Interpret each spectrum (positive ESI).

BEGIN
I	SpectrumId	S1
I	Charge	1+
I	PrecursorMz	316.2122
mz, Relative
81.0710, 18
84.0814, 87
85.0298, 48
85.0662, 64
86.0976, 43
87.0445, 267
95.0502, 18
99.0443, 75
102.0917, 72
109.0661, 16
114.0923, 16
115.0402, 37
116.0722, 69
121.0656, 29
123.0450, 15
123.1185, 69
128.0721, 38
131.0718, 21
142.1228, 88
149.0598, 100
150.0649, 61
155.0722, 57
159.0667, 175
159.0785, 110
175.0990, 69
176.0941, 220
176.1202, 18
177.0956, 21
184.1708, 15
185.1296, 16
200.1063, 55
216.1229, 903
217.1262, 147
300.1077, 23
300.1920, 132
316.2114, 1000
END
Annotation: C16H30NO5+; most likely C16H29NO5 as [M+H]+. No structure assigned. A better scan would help confirm this. Confidence 0.78. Eluted at 79 s.
Ranked candidates for C16H29NO5 [M+H]+: COC(=O)CCC(=O)OCCN1C(C)(C)CC(O)CC1(C)C: 31% | C=C(CC(=O)OC)OOCCN1C(C)(C)CC(O)CC1(C)C: 21% | not listed: 48%
Assigned peaks: 316.2114 = C16H30NO5+ (precursor) | 216.1229 = C10H18NO4+ (loss of C6H12O) | 200.1063 = C13H14NO+ (loss of C3H16O4) | 149.0598 = C9H9O2+ (loss of C7H21NO3) | 142.1228 = C8H16NO+ (loss of C8H14O4) | 102.0917 = C5H12NO+ | 99.0443 = C5H7O2+ | 87.0445 = C4H7O2+ | 84.0814 = C5H10N+

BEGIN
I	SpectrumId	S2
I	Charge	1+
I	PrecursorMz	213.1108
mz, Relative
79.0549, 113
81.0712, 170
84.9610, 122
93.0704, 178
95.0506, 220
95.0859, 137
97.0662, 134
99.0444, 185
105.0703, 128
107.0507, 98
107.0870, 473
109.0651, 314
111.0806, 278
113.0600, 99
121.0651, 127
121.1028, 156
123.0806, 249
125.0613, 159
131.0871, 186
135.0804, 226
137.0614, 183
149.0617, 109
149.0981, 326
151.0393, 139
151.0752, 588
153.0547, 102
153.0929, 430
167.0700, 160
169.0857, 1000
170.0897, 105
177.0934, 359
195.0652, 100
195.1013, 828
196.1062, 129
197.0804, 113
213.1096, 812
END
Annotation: Precursor loses H2O to 195.1013, C2H6O to 167.0700. Fragments with one fitting formula: 153.0547 C8H9O3+, 121.0651 C8H9O+, 113.0600 C6H9O2+, 111.0806 C7H11O+, 109.0651 C7H9O+, 105.0703 C8H9+, 99.0444 C5H7O2+, 95.0859 C7H11+, 93.0704 C7H9+, 79.0549 C6H7+. Formula: undetermined. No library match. Eluted at 79 s.

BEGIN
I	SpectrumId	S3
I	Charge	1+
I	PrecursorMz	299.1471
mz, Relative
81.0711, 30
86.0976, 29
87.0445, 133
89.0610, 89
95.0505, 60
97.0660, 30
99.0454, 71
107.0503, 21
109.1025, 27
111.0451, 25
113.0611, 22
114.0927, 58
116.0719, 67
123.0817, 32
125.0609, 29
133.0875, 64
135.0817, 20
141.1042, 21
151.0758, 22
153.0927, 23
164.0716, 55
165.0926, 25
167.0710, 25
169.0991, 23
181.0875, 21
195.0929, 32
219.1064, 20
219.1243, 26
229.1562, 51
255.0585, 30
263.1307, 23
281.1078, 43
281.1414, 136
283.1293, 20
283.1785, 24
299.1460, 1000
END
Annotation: Fragments with one fitting formula: 87.0445 C4H7O2+. Formula: undetermined. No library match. Eluted at 80 s.

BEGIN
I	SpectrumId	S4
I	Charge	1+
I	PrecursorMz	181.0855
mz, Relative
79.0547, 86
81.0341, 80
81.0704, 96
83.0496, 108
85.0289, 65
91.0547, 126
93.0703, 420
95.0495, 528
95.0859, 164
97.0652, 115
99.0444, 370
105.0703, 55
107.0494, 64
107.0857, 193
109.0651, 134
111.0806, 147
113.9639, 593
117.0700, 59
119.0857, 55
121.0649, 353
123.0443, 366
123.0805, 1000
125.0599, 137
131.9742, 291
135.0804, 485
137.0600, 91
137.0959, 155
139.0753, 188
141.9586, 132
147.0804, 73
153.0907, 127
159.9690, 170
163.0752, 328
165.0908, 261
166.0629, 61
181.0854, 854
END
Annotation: Ion formula probably C10H13O3+. Confidence 0.88. Eluted at 82 s.
Assigned peaks: 181.0854 = C10H13O3+ (precursor) | 163.0752 = C10H11O2+ (loss of H2O) | 153.0907 = C9H13O2+ (loss of CO) | 139.0753 = C8H11O2+ (loss of C2H2O) | 137.0959 = C9H13O+ (loss of CO2) | 137.0600 = C8H9O2+ (loss of C2H4O) | 125.0599 = C7H9O2+ (loss of C3H4O) | 123.0443 = C7H7O2+ (loss of C3H6O) | 121.0649 = C8H9O+ (loss of C2H4O2) | 119.0857 = C9H11+ (loss of CH2O3) | 117.0700 = C9H9+ (loss of CH2O2 + H2O) | 111.0806 = C7H11O+ (loss of C3H2O2) | 109.0651 = C7H9O+ (loss of C3H4O2) | 107.0857 = C8H11+ (loss of C2H2O3) | 107.0494 = C7H7O+ (loss of C3H6O2) | 105.0703 = C8H9+ (loss of C2H4O3) | 99.0444 = C5H7O2+ (loss of C5H6O) | 97.0652 = C6H9O+ (loss of C4H4O2) | 95.0859 = C7H11+ (loss of C3H2O3) | 95.0495 = C6H7O+ (loss of C4H6O2) | 93.0703 = C7H9+ (loss of C3H4O3) | 91.0547 = C7H7+ (loss of C3H6O3) | 85.0289 = C4H5O2+ (loss of C6H8O) | 83.0496 = C5H7O+ (loss of C5H6O2) | 81.0704 = C6H9+ (loss of C4H4O3) | 81.0341 = C5H5O+ (loss of C5H8O2) | 79.0547 = C6H7+ (loss of C4H6O3)

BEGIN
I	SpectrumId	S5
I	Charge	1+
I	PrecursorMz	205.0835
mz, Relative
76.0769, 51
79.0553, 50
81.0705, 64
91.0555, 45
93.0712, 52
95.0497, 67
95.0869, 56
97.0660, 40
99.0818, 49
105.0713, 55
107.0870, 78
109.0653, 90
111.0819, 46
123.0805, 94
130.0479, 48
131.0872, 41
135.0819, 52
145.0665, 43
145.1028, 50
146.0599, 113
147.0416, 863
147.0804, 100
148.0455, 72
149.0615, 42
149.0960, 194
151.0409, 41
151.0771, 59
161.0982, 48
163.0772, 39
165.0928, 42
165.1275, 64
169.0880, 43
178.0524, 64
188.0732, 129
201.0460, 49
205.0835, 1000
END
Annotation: Ion formula probably C10H14NaO3+. A better scan would help confirm this. Confidence 0.88. Eluted at 83 s.
Assigned peaks: 205.0835 = C10H14NaO3+ (precursor) | 147.0804 = C10H11O+ (loss of H3NaO2) | 147.0416 = C7H8NaO2+ (loss of C3H6O) | 109.0653 = C7H9O+ (loss of C3H5NaO2) | 95.0497 = C6H7O+ (loss of C4H7NaO2) | 81.0705 = C6H9+ (loss of C4H5NaO3) | 79.0553 = C6H7+ (loss of C4H7NaO3)

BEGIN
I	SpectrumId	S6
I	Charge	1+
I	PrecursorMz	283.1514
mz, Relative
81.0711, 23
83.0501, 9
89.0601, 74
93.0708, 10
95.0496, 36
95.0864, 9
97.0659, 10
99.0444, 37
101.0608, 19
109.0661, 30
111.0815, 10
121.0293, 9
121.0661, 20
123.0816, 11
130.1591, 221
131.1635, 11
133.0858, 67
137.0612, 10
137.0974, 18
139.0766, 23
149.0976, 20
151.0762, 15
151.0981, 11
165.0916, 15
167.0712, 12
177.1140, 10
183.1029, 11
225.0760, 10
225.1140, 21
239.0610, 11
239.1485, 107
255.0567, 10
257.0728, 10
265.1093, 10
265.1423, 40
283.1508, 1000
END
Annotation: Ion formula probably C13H24NaO5+. A better scan would help confirm this. Eluted at 84 s.

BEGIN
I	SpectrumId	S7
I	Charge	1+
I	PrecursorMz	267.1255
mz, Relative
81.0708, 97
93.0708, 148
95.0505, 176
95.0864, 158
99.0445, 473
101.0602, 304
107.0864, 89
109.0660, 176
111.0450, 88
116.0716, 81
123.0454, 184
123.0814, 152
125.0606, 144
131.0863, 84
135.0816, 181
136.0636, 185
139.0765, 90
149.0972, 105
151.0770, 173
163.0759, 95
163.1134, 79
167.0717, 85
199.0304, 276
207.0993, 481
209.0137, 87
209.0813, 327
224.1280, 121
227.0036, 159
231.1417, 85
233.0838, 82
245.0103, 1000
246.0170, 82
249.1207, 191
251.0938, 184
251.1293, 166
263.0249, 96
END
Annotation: Fragments with one fitting formula: 131.0863 C10H11+, 111.0450 C6H7O2+, 107.0864 C8H11+, 101.0602 C5H9O2+, 95.0864 C7H11+, 93.0708 C7H9+. Formula: undetermined. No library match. Eluted at 84 s.

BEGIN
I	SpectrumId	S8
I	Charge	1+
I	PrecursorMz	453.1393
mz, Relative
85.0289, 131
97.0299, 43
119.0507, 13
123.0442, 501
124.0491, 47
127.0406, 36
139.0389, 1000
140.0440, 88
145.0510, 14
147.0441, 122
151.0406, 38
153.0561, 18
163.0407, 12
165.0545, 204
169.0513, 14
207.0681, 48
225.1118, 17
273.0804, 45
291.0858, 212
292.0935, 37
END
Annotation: Tentatively Catechin 7-O-glucopyranoside, OCC1OC(Oc2cc(O)c3c(c2)OC(c2ccc(O)c(O)c2)C(O)C3)C(O)C(O)C1O or a related isomer (C21H24O11, [M+H]+). Class: Flavonoids. Confidence 0.50. Eluted at 85 s.
Ranked candidates for C21H24O11 [M+H]+: Catechin 7-O-glucopyranoside, OCC1OC(Oc2cc(O)c3c(c2)OC(c2ccc(O)c(O)c2)C(O)C3)C(O)C(O)C1O: 50% | Catechin-5-O-glucoside, OCC1OC(Oc2cc(O)cc3c2CC(O)C(c2ccc(O)c(O)c2)O3)C(O)C(O)C1O: 17% | Catechin 4'-O-glucopyranoside, OCC1OC(Oc2ccc(C3Oc4cc(O)cc(O)c4CC3O)cc2O)C(O)C(O)C1O: 7% | Catechin 3'-glucoside, OCC1OC(Oc2cc(C3Oc4cc(O)cc(O)c4CC3O)ccc2O)C(O)C(O)C1O: 5% | not listed: 21%
Assigned peaks: 291.0858 = C15H15O6+ (loss of C6H10O5) | 165.0545 = C9H9O3+ | 147.0441 = C9H7O2+ | 139.0389 = C7H7O3+ | 123.0442 = C7H7O2+ | 85.0289 = C4H5O2+

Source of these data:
Source given for the study: Bike
MS platform: Q Exactive
Study design: The design has no defined comparison groups, and sample sites are only known from plate positions.
Preparation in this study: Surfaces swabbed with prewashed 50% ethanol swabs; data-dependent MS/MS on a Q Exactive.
Sample metadata: material: swab of bike, helmet or lock surface; setting: bike and helmet surfaces; extract: 50% ethanol swab
Dataset: Wide MS Course Human Habitat Group 1
